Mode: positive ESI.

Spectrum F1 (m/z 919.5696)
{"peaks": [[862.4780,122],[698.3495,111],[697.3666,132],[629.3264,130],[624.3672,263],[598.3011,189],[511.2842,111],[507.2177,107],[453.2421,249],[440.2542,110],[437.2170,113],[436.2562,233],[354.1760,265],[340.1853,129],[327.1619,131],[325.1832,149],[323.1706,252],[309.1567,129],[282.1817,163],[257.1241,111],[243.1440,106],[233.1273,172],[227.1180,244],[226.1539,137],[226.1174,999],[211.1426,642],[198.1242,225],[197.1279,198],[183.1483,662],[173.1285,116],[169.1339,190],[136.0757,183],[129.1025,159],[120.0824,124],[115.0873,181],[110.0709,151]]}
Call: Low-mass fragments fit 169.1339 C9H17N2O+, 136.0757 C8H10NO+, 115.0873 C5H11N2O+. Commonly read as 136.0757 (tyrosine immonium), though other structures fit. Formula: undetermined. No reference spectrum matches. Retention time: 5.0 min.

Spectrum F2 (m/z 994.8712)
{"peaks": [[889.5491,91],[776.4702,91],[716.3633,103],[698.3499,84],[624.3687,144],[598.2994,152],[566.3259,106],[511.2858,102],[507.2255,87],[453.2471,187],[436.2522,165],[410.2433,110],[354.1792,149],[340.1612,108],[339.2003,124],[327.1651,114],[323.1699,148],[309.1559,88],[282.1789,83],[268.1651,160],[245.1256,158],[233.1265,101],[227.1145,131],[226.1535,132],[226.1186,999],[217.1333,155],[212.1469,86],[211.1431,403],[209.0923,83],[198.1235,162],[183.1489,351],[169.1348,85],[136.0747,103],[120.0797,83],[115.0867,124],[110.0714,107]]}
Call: Low-mass fragments fit 115.0867 C5H11N2O+, 110.0714 C5H8N3+. Formula: undetermined. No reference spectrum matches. Retention time: 5.1 min.

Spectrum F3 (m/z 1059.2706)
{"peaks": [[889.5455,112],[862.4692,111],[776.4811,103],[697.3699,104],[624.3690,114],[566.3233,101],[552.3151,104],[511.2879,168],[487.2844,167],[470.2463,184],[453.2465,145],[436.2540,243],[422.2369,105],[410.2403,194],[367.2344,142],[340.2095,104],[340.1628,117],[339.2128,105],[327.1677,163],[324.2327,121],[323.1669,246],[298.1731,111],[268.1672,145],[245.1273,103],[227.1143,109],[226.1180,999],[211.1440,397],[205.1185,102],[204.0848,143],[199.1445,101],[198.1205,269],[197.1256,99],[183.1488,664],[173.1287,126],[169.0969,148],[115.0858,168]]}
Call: Low-mass fragments fit 173.1287 C8H17N2O2+. Formula: undetermined. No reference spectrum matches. Retention time: 5.1 min.

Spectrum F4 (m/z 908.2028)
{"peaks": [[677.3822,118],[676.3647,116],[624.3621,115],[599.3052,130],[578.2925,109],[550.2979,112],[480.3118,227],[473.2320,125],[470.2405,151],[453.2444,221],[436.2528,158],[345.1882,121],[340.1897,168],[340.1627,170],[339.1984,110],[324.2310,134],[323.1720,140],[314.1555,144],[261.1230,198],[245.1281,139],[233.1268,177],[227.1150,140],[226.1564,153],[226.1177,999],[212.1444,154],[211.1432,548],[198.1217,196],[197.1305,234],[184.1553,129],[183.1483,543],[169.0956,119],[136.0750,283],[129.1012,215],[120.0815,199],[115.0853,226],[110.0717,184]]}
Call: Low-mass fragments fit 120.0815 C8H10N+, 110.0717 C5H8N3+. Commonly read as 120.0815 (phenylalanine immonium), 110.0717 (histidine immonium), though other structures fit. Formula: undetermined. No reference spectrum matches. Retention time: 5.1 min.

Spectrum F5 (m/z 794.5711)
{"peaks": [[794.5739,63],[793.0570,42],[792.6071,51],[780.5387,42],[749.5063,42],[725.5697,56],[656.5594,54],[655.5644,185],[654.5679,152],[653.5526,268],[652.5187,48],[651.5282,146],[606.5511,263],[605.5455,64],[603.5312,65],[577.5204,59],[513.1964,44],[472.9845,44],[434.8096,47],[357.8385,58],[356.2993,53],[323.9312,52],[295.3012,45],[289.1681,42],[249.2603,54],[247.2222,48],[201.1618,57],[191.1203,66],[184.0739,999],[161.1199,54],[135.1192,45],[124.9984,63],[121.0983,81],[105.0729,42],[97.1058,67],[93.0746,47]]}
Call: Ion formula probably C45H81NO8P+. Class: Glycerophospholipids. Retention time: 8.9 min.

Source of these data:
Organism or sample type: Homo sapiens
MS platform: maXis
Sample metadata: material: breast milk; method: positive ESI, C18 RP-UPLC, maXis Impact, 5 uL injection; extract: methanol-water (4:1); clinical group: healthy
Repository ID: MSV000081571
